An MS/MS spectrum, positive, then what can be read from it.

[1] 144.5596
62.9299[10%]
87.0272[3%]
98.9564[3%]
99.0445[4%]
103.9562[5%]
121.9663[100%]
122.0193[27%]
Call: Likely inorganic or metal-containing ion. (p = 0.65). Retention 18.0 min.

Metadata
MS platform: Q Exactive
Material: sewage sludge
Method: iterative inclusion list acquisition
Dataset: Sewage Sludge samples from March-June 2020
